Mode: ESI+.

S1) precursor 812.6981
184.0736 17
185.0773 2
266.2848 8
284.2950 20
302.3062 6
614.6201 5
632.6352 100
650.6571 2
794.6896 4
Tentatively the lipid HexCer 42:1;O2 (C48H93NO8, [M+H]+). (p = 0.61). Eluted at 23.7 min.
Fragment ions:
  184.0736 = C9H12O4+•
  266.2848 = C18H36N+
  284.2950 = C18H38NO+
  302.3062 = C18H40NO2+
  632.6352 = C42H82NO2+
  794.6896 = C48H92NO7+ loss of H2O

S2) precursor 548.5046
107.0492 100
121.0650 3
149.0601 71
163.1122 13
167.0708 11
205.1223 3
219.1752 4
Likely Irganox 1076, CCCCCCCCCCCCCCCCCCOC(=O)CCc1cc(C(C)(C)C)c(O)c(C(C)(C)C)c1 or a close isomer (C35H62O3, [M+NH4]+). Likely class: Fatty Acyls. (p = 0.81). Eluted at 23.2 min.
Candidates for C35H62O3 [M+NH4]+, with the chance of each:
  Irganox 1076, CCCCCCCCCCCCCCCCCCOC(=O)CCc1cc(C(C)(C)C)c(O)c(C(C)(C)C)c1, p=0.81
  not listed, p=0.19
Fragment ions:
  107.0492 = C7H7O+
  149.0601 = C9H9O2+
  163.1122 = C11H15O+
  167.0708 = C9H11O3+
  219.1752 = C15H23O+

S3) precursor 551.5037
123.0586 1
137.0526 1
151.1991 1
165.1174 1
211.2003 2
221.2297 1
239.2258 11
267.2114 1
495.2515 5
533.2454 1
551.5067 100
Composition C35H67O4+; not identified further. This scan alone may not settle the call. Eluted at 23.1 min.

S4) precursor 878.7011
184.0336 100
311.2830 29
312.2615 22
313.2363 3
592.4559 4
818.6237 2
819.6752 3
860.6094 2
Ion formula probably C52H97NO7P+. This scan alone may not settle the call. Some main peaks are unassigned, so the spectrum may be mixed. Eluted at 23.7 min.

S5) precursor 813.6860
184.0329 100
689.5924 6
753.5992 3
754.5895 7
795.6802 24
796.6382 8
Composition C47H94N2O6P+; not identified further. This scan alone may not settle the call. Eluted at 22.9 min.

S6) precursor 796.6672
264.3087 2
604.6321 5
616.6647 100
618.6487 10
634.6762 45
Composition C47H90NO8+; not identified further. This scan alone may not settle the call. Eluted at 23.6 min.

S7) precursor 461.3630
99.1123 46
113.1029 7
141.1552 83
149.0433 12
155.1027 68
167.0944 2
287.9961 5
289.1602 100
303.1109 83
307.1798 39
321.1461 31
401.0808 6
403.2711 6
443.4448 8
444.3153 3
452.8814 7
Ion formula probably C29H49O4+. This scan alone may not settle the call. Some main peaks are unassigned, so the spectrum may be mixed. Eluted at 24.0 min.

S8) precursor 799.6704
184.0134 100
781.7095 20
Ion formula probably C46H92N2O6P+. This scan alone may not settle the call. (p = 0.78). Eluted at 22.8 min.

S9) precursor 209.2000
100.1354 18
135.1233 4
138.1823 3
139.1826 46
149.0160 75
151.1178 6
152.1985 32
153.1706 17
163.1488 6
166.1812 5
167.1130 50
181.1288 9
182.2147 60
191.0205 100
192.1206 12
Reads as siloxane background ion. This scan alone may not settle the call. (p = 0.93). Eluted at 22.9 min.

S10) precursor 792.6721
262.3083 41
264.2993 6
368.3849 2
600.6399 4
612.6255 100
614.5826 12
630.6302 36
Ion formula probably C48H90NO7+. This scan alone may not settle the call. Eluted at 23.5 min.

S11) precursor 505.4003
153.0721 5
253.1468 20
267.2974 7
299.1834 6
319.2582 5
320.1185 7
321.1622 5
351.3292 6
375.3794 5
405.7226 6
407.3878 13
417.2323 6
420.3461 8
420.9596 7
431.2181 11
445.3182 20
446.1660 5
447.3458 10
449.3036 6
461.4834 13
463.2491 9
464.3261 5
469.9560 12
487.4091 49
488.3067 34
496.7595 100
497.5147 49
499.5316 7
Ion formula probably C30H53N2O4+. This scan alone may not settle the call. Eluted at 23.7 min.

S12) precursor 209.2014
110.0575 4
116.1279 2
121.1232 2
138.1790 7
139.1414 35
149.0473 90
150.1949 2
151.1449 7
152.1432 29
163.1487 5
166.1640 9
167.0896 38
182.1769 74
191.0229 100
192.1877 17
Composition C13H25N2+; not identified further. This scan alone may not settle the call. Eluted at 23.7 min.

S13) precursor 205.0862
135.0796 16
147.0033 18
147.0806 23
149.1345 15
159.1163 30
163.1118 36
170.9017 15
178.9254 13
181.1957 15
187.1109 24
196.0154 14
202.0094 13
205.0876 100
Ion formula probably C12H13O3+. This scan alone may not settle the call. Eluted at 22.8 min.

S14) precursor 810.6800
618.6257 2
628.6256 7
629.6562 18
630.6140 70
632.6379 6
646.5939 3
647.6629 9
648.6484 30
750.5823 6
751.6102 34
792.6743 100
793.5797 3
Likely formula C48H91NO8 ([M+H]+, ion C48H92NO8+). This scan alone may not settle the call. (p = 0.72). Eluted at 23.3 min.
Fragment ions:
  628.6256 = C39H82NO4+
  751.6102 = C45H83O8+ loss of C3H9N
  792.6743 = C48H90NO7+ loss of H2O

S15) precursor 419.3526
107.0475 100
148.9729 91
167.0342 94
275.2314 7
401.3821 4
Ion formula probably C27H47O3+. This scan alone may not settle the call. Some main peaks are unassigned, so the spectrum may be mixed. Eluted at 23.3 min.

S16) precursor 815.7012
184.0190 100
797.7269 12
Composition C47H96N2O6P+; not identified further. Eluted at 23.5 min.

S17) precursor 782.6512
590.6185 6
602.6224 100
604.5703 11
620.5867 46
Ion formula probably C46H88NO8+. Eluted at 23.1 min.

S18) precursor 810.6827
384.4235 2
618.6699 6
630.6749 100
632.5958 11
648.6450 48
Composition C48H92NO8+; not identified further. This scan alone may not settle the call. Eluted at 24.0 min.

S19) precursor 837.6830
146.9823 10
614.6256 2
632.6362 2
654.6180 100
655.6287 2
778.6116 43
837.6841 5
Likely the lipid SM 42:1;O2 (C47H95N2O6P, [M+Na]+). (p = 0.83). Eluted at 24.1 min.
Fragment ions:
  146.9823 = C2H5NaO4P+
  778.6116 = C44H86NNaO6P+ loss of C3H9N
  837.6841 = C47H95N2NaO6P+ (precursor)

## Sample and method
Sample origin: Homo sapiens
Acquired on: LTQ Velos ETD
Study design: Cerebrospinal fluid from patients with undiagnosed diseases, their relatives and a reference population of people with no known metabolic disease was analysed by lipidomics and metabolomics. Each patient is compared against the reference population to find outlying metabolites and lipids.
Method: LC-MS/MS lipidomics, positive mode
Material: cerebrospinal fluid
Clinical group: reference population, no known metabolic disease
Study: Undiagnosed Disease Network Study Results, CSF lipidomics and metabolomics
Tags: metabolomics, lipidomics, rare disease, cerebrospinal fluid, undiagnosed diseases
